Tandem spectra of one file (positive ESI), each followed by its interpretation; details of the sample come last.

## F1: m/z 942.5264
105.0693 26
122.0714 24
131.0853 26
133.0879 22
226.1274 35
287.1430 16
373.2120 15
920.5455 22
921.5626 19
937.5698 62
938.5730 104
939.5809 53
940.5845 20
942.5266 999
Low-mass fragments fit 131.0853 C10H11+, 105.0693 C8H9+. No confident formula. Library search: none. Elutes at 5.8 min.

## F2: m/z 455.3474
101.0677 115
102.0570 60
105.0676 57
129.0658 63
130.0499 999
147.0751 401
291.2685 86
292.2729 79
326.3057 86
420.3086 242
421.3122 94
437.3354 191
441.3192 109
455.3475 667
Ion C25H47N2O5+, likely [M+H]+ of C25H46N2O5; structure open. Class: Carboxylic acids and derivatives. Confidence 0.84. Elutes at 6.4 min.
Fragment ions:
  455.3475: precursor
  437.3354: C25H45N2O4+ (loss of H2O)
  420.3086: C25H42NO4+ (loss of H2O + NH3)
  326.3057: C20H40NO2+ (loss of C5H7NO3)
  291.2685: C20H35O+ (loss of C5H12N2O4)
  130.0499: C5H8NO3+
  129.0658: C5H9N2O2+

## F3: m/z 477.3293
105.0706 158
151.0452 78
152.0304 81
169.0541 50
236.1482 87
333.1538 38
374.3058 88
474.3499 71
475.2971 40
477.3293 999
Ion C25H46N2NaO5+, likely [M+Na]+ of C25H46N2O5; structure open. This ion alone may not settle the call. Confidence 0.85. Elutes at 6.4 min.
Fragment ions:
  477.3293: precursor
  374.3058: C24H40NO2+ (loss of CH6NNaO3)
  236.1482: C10H22NO5+
  105.0706: C8H9+

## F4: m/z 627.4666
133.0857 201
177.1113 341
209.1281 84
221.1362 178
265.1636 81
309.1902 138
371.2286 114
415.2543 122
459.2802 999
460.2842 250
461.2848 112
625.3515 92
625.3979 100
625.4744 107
Ion C32H67O11+, likely [M+H]+ of C32H66O11; structure open. This scan alone may not settle the call. Confidence 0.76. Elutes at 6.3 min.
Chance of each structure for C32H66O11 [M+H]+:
  CCCCCCCCCCCCOCCOCCOCCOCCOCCOCCOCCOCCOCCOCCO: 26%
  something else: 74%
Fragment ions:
  459.2802: C20H43O11+ (loss of C12H24)
  415.2543: C18H39O10+
  371.2286: C16H35O9+
  309.1902: C14H29O7+
  265.1636: C12H25O6+
  133.0857: C6H13O3+

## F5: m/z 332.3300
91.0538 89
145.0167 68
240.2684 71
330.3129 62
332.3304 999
Tentatively Benzyl-dimethyl-tetradecylammonium, CCCCCCCCCCCCCC[N+](C)(C)Cc1ccccc1 or a related isomer (C23H42N, [M]+). Class: Benzene and substituted derivatives. Confidence 0.51. Elutes at 6.3 min.
Chance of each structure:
  Benzyl-dimethyl-tetradecylammonium, CCCCCCCCCCCCCC[N+](C)(C)Cc1ccccc1 as [M]+: 51%
  N-benzylhexadecan-1-amine, CCCCCCCCCCCCCCCCNCc1ccccc1 as [M+H]+: 7%
  Piptamine(antibiotic), CCCCCCCCCCCCCCCN(C)Cc1ccccc1 as [M+H]+: 5%
  something else: 37%
Fragment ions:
  332.3304: precursor
  240.2684: C16H34N+ (loss of C7H8)
  91.0538: C7H7+

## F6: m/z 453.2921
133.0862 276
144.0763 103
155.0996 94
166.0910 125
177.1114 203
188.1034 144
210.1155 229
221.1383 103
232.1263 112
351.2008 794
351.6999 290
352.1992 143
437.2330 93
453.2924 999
Low-mass fragments fit 144.0763 C5H10N3O2+, 133.0862 C6H13O3+. Often a marker: 133.0862 (polyethylene glycol unit); isomers are possible. No confident formula. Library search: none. Elutes at 6.7 min.

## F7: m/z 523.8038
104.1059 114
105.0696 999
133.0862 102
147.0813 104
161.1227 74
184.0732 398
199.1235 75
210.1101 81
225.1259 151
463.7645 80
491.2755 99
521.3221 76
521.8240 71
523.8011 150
Low-mass fragments fit 105.0696 C8H9+, 104.1059 C5H14NO+. No confident formula. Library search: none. Elutes at 5.7 min.

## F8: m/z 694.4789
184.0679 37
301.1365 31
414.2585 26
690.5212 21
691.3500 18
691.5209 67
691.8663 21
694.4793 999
Best ion formula, uncertain: C39H69NO7P+. Elutes at 6.2 min.

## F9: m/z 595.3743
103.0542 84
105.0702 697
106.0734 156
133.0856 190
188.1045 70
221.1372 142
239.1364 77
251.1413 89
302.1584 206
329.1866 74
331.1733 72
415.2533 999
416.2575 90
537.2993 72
Low-mass fragments fit 105.0702 C8H9+, 103.0542 C8H7+. No confident formula. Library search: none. Elutes at 7.0 min.

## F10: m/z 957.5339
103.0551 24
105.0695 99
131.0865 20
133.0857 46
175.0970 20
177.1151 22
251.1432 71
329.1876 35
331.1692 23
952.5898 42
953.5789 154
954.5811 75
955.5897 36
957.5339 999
Low-mass fragments fit 131.0865 C10H11+, 105.0695 C8H9+, 103.0551 C8H7+. No confident formula. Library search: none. Elutes at 7.1 min.

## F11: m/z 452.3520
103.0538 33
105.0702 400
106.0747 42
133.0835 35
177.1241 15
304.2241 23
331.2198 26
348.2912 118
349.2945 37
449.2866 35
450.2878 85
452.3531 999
Low-mass fragments fit 105.0702 C8H9+, 103.0538 C8H7+. No confident formula. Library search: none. Elutes at 6.0 min.

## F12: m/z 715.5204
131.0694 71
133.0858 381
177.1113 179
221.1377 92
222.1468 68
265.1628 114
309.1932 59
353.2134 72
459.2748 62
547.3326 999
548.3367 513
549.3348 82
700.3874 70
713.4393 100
Ion C36H75O13+, likely [M+H]+ of C36H74O13; structure open. Confidence 0.80. Elutes at 6.2 min.
Chance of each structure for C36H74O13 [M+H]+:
  CCCCCCCCCCCCOCCOCCOCCOCCOCCOCCOCCOCCOCCOCCOCCOCCO: 46%
  something else: 54%
Fragment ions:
  547.3326: C24H51O13+ (loss of C12H24)
  265.1628: C12H25O6+
  221.1377: C10H21O5+
  133.0858: C6H13O3+
  131.0694: C6H11O3+

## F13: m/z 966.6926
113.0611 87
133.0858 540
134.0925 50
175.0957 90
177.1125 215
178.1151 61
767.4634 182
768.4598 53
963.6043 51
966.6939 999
Ion C47H100NO18+, likely [M+NH4]+ of C47H96O18; structure open. Confidence 0.76. Elutes at 6.7 min.
Chance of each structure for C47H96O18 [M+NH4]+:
  CCCCCCCCCCCCCOCCOCCOCCOCCOCCOCCOCCOCCOCCOCCOCCOCCOCCOCCOCCOCCOCCO: 30%
  CC(C)CCCCCCCCCCOCCOCCOCCOCCOCCOCCOCCOCCOCCOCCOCCOCCOCCOCCOCCOCCOCCO: 8%
  something else: 62%
Fragment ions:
  966.6939: precursor
  768.4598: C33H70NO18+ (loss of C14H30)
  767.4634: C34H71O18+ (loss of C13H29N)
  175.0957: C8H15O4+
  133.0858: C6H13O3+

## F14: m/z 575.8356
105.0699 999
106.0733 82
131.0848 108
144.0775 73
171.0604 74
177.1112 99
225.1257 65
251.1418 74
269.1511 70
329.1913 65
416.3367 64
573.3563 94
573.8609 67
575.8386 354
Low-mass fragments fit 131.0848 C10H11+, 105.0699 C8H9+. No confident formula. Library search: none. Elutes at 6.9 min.

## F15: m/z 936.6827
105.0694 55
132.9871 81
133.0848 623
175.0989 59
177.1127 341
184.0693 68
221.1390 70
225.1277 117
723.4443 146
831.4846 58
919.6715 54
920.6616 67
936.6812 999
Best ion formula, uncertain: C46H98NO17+. Confidence 0.58. Elutes at 7.3 min.
Chance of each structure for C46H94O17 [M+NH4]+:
  CCCCCCCCCCCCCCOCCOCCOCCOCCOCCOCCOCCOCCOCCOCCOCCOCCOCCOCCOCCOCCO: 45%
  something else: 55%
Fragment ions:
  936.6812: precursor
  225.1277: C16H17O+
  221.1390: C10H21O5+
  133.0848: C6H13O3+
  105.0694: C8H9+

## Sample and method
Species: Cyanobacteria
MS platform: maXis
Study design: A library of fractions from cyanobacterial collections was profiled by LC-MS/MS for natural product discovery on plates 32, 33 and 34. Runs are fractions of different collections plus solvent blanks; no experimental groups are compared.
Project: Cyanobacteria Plate 32 33 34
Repository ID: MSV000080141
